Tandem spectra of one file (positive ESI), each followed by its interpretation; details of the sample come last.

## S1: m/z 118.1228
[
1. 44.0501=811 "C2H6N+"
2. 45.0343=422 "C2H5O+"
3. 46.0660=47 "C2H8N+"
4. 55.9346=184
5. 58.0655=999 "C3H8N+"
6. 59.0731=937
7. 67.9348=81
8. 71.9296=353
9. 72.0812=443 "C4H10N+"
10. 72.9371=867
11. 73.9377=74
12. 74.0966=185 "C4H12N+"
13. 85.9385=41
14. 89.9388=130
15. 100.1121=305 "C6H14N+"
16. 118.1230=120 "C6H16NO+ (precursor)"
]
Likely N,N-Diethylethanolamine, CCN(CC)CCO (C6H15NO, [M+H]+). Class: Organonitrogen compounds. Confidence 0.84.
Ranked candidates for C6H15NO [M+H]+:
N,N-Diethylethanolamine, CCN(CC)CCO, p=84%
not listed, p=16%

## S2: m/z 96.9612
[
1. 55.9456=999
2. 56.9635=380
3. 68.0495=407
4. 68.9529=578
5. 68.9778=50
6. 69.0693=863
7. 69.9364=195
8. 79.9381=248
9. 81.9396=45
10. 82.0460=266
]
Likely inorganic or metal-containing ion. Confidence 0.65.

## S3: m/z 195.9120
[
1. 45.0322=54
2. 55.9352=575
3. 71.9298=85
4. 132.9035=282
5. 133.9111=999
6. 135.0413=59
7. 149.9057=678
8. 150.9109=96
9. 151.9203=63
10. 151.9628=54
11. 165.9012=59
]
Likely inorganic or metal-containing ion. Confidence 0.80.

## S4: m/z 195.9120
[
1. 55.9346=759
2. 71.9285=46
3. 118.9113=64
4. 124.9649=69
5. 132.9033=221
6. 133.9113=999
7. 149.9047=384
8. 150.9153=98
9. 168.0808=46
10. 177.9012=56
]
Likely inorganic or metal-containing ion. Confidence 0.80.

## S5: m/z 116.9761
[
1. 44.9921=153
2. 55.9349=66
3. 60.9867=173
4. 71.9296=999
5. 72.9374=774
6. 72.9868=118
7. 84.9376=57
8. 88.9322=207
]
Likely inorganic or metal-containing ion. Confidence 0.80.

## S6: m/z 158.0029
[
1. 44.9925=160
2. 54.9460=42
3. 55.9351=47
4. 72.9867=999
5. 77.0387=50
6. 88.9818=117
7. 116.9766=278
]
Likely inorganic or metal-containing ion. Confidence 0.80.

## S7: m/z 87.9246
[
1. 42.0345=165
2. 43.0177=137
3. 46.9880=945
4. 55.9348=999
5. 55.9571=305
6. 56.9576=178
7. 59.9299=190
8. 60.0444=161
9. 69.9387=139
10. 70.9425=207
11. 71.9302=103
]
Likely inorganic or metal-containing ion. Confidence 0.80.

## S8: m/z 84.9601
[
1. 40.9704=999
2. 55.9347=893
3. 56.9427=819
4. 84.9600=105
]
Likely inorganic or metal-containing ion. Confidence 0.80.

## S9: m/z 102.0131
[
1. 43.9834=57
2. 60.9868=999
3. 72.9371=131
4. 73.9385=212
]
Likely inorganic or metal-containing ion. Confidence 0.80.

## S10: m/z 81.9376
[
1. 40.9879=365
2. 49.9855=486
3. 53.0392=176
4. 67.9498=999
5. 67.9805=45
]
Likely inorganic or metal-containing ion. Confidence 0.80.

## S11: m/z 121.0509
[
1. 43.0296=62
2. 52.0185=29 "C3H2N+"
3. 60.9861=160
4. 67.0300=191 "C3H3N2+"
5. 79.9418=41
6. 94.0401=574 "C4H4N3+"
7. 121.0506=999 "C5H5N4+ (precursor)"
]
[M+H]+ of C5H4N4; best candidate, uncertain: Purine, c1ncc2nc[nH]c2n1. The call may need more than this one scan. Confidence 0.54.
Ranked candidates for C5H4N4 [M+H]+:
Purine, c1ncc2nc[nH]c2n1, p=54%
4-aminopyrimidine-5-carbonitrile, N#Cc1cncnc1N, p=3%
not listed, p=43%

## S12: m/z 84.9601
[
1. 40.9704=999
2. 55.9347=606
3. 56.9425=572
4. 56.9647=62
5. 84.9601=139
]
Likely inorganic or metal-containing ion. Confidence 0.80.

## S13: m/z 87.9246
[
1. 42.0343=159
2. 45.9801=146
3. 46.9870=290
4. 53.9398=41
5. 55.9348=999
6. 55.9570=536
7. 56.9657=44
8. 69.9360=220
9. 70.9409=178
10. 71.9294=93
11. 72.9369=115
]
Likely inorganic or metal-containing ion. Confidence 0.80.

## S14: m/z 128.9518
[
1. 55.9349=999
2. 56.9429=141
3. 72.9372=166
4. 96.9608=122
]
Likely inorganic or metal-containing ion. Confidence 0.80.

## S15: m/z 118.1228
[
1. 44.0500=995 "C2H6N+"
2. 45.0343=443 "C2H5O+"
3. 46.0650=118 "C2H8N+"
4. 55.9344=216
5. 58.0656=903 "C3H8N+"
6. 59.0734=762
7. 67.9358=58
8. 71.9294=480
9. 72.0813=772 "C4H10N+"
10. 72.9371=999
11. 73.9378=84
12. 74.0965=177 "C4H12N+"
13. 89.9401=84
14. 100.1119=396 "C6H14N+"
15. 118.1232=158 "C6H16NO+ (precursor)"
]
Composition C6H16NO+; not identified further. Class: Organonitrogen compounds. Confidence 1.00.

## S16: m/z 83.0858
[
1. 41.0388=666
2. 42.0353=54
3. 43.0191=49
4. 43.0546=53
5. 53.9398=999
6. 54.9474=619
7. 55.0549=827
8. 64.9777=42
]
Composition C6H11+; not identified further.

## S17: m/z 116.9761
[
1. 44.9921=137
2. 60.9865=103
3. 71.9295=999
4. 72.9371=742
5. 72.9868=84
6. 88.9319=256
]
Likely inorganic or metal-containing ion. Confidence 0.80.

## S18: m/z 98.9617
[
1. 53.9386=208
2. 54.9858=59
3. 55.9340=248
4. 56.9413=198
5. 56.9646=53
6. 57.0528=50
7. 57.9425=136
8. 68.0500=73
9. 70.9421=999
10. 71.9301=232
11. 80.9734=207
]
Likely inorganic or metal-containing ion. Confidence 0.80.

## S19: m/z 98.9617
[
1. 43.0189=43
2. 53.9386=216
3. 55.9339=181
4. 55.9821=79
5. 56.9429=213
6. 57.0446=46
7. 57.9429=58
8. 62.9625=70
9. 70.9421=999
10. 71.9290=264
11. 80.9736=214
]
Likely inorganic or metal-containing ion. Confidence 0.80.

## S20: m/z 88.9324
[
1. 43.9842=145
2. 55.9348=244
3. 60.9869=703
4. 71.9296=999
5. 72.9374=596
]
Likely inorganic or metal-containing ion. Confidence 0.80.

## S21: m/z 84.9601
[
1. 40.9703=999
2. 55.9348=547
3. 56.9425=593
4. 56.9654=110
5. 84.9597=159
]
Likely inorganic or metal-containing ion. Confidence 0.80.

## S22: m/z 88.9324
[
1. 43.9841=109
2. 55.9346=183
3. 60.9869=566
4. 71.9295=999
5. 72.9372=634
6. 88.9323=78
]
Likely inorganic or metal-containing ion. Confidence 0.80.

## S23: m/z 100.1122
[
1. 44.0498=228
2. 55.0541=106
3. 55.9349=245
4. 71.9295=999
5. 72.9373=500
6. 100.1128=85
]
Likely formula C6H13N ([M+H]+, ion C6H14N+). Much of the strong signal is not assigned to this ion.

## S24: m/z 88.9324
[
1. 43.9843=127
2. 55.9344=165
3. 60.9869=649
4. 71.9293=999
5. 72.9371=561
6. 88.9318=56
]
Likely inorganic or metal-containing ion. Confidence 0.80.

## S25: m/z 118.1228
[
1. 44.0501=577 "C2H6N+"
2. 45.0343=268 "C2H5O+"
3. 46.0655=98 "C2H8N+"
4. 55.9347=114
5. 58.0655=629 "C3H8N+"
6. 59.0734=729
7. 71.9298=304
8. 72.0810=331 "C4H10N+"
9. 72.9370=999
10. 74.0967=163 "C4H12N+"
11. 89.9404=77
12. 100.1121=298 "C6H14N+"
13. 118.1219=136 "C6H16NO+ (precursor)"
]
Composition C6H16NO+; not identified further. Class: Organonitrogen compounds. Confidence 1.00.

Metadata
Organism: Homo sapiens
MS platform: 6545 Q-TOF LC/MS
Dose: 20 uL injection
Dataset: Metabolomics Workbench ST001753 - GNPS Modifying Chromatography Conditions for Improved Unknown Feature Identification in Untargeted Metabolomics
